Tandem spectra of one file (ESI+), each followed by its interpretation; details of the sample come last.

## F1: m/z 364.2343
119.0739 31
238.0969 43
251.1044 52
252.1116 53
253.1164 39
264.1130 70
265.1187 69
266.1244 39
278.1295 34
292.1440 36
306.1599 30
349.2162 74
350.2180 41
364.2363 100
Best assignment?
Ion formula probably C23H30N3O+. This scan alone may not settle the call. Confidence 0.84. Observed at 3.9 min.
Assigned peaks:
  364.2363 C23H30N3O+ (precursor)
  350.2180 C22H28N3O+ loss of CH2
  306.1599 C19H20N3O+ loss of C4H10
  292.1440 C18H18N3O+ loss of C5H12
  278.1295 C17H16N3O+ loss of C6H14
  264.1130 C16H14N3O+
  252.1116 C15H14N3O+
  238.0969 C14H12N3O+

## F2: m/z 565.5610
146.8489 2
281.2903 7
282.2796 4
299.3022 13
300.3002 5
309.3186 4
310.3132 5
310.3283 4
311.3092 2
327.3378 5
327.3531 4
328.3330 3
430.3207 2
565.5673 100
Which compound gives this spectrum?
Tentatively N-[2-(hexadecanoylamino)ethyl]octadecanamide, CCCCCCCCCCCCCCCCCC(=O)NCCNC(=O)CCCCCCCCCCCCCCC or a related isomer (C36H72N2O2, [M+H]+). This scan alone may not settle the call. Confidence 0.63. Observed at 4.0 min.
Assigned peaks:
  565.5673 C36H73N2O2+ (precursor)
  327.3378 C20H43N2O+
  299.3022 C18H39N2O+
  282.2796 C18H36NO+
Chance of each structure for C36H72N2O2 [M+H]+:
  0.63 N-[2-(hexadecanoylamino)ethyl]octadecanamide, CCCCCCCCCCCCCCCCCC(=O)NCCNC(=O)CCCCCCCCCCCCCCC
  0.37 none of these

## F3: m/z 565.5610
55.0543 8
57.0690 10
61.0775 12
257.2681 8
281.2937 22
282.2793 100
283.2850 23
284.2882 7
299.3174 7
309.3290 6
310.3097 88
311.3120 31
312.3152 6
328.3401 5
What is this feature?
Likely N-[2-(hexadecanoylamino)ethyl]octadecanamide, CCCCCCCCCCCCCCCCCC(=O)NCCNC(=O)CCCCCCCCCCCCCCC or a close isomer (C36H72N2O2, [M+H]+). Confidence 0.70. Observed at 4.0 min.
Assigned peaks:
  310.3097 C20H40NO+
  282.2793 C18H36NO+
  281.2937 C18H37N2+
  61.0775 C2H9N2+
  57.0690 C4H9+
  55.0543 C4H7+
Chance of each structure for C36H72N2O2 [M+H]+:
  0.70 N-[2-(hexadecanoylamino)ethyl]octadecanamide, CCCCCCCCCCCCCCCCCC(=O)NCCNC(=O)CCCCCCCCCCCCCCC
  0.30 none of these

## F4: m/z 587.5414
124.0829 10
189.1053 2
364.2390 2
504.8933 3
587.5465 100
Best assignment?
Ion formula C36H72N2NaO2+; adduct and structure open. Another ion of the same compound would help confirm this. Observed at 4.0 min.

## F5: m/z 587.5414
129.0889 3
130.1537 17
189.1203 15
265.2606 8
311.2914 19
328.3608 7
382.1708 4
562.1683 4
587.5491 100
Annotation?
Ion formula C36H72N2NaO2+; adduct and structure open. Another ion of the same compound would help confirm this. Observed at 4.0 min.

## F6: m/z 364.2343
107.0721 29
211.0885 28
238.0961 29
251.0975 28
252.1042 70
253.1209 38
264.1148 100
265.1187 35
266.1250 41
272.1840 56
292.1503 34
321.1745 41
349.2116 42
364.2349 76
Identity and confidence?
Ion formula probably C23H30N3O+. This scan alone may not settle the call. Some main peaks are unassigned, so the spectrum may be mixed. Observed at 4.0 min.

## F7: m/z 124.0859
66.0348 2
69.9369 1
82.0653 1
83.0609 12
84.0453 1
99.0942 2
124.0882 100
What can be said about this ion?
Formula candidates: C6H10N3+ (66% of fragment height). Assuming C6H10N3+: fragment formulas: 83.0609 C4H7N2+, 82.0653 C5H8N+, 66.0348 C4H4N+. Observed at 4.0 min.

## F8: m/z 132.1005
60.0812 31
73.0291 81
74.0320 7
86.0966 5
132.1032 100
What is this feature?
Formula candidates: C6H14NO2+ (73% of fragment height). The first would be C6H13NO2 as [M+H]+. Assuming C6H14NO2+: assigned ions: 86.0966 C5H12N+, 73.0291 C3H5O2+, 60.0812 C3H10N+. Observed at 4.0 min.

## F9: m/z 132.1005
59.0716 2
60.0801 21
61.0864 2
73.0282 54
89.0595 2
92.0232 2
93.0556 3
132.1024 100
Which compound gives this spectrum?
Ion C6H14NO2+, likely [M+H]+ of C6H13NO2; structure open. Confidence 0.87. Observed at 4.0 min.
Assigned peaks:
  132.1024 C6H14NO2+ (precursor)
  73.0282 C3H5O2+ loss of C3H9N
  60.0801 C3H10N+ loss of C3H4O2

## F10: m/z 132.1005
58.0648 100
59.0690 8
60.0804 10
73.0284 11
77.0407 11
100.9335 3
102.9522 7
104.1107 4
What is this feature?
Ion C6H14NO2+, likely [M+H]+ of C6H13NO2; structure open. This scan alone may not settle the call. Confidence 0.77. Observed at 4.0 min.
Assigned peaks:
  73.0284 C3H5O2+ loss of C3H9N
  60.0804 C3H10N+ loss of C3H4O2
  58.0648 C3H8N+ loss of C3H6O2

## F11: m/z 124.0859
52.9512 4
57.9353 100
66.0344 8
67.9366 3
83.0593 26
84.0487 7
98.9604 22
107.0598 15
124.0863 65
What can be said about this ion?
Ion formula probably C6H10N3+. Some main peaks are unassigned, so the spectrum may be mixed. Observed at 4.0 min.

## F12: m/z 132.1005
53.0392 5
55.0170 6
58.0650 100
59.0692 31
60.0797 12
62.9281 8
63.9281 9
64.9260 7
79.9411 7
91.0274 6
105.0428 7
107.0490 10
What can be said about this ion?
Ion formula C6H14NO2+; adduct and structure open. This scan alone may not settle the call. Confidence 0.98. Observed at 4.1 min.
Assigned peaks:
  60.0797 C3H10N+ loss of C3H4O2
  58.0650 C3H8N+ loss of C3H6O2
  55.0170 C3H3O+ loss of C3H11NO
  53.0392 C4H5+ loss of C2H9NO2
Chance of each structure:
  0.23 Beta-alanine betaine, C[N+](C)(C)CCC(=O)[O-] as [M]+
  0.06 Alanine betaine, CC(C(=O)[O-])[N+](C)(C)C as [M+H]+
  0.05 (3-hydroxy-2-oxopropyl)-trimethylazanium, C[N+](C)(C)CC(=O)CO as [M]+
  0.04 (2-methoxy-2-oxoethyl)-trimethylazanium, COC(=O)C[N+](C)(C)C as [M]+
  0.62 none of these

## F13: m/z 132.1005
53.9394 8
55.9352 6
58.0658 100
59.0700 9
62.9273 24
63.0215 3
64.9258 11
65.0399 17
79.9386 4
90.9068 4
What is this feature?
Ion formula C6H14NO2+; adduct and structure open. This scan alone may not settle the call. Confidence 0.97. Observed at 4.1 min.
Assigned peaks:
  65.0399 C5H5+ loss of CH9NO2
  58.0658 C3H8N+ loss of C3H6O2

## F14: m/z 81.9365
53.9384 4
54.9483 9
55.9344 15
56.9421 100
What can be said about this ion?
Likely inorganic or metal-containing ion. Confidence 0.80. Observed at 4.1 min.

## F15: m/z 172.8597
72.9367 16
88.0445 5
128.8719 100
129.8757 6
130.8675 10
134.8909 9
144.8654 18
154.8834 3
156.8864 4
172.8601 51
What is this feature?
Likely inorganic or metal-containing ion. Confidence 0.80. Observed at 4.1 min.

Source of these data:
Organism: Antarctic bacteria
Mass spectrometer: Agilent QTOF
Treatment: sodium nitroprusside (SNP)
Medium: R2YE
Dataset: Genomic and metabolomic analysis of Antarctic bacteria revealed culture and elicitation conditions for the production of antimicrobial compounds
Keywords: Metabolome, Antarctic, Bacteria
MassIVE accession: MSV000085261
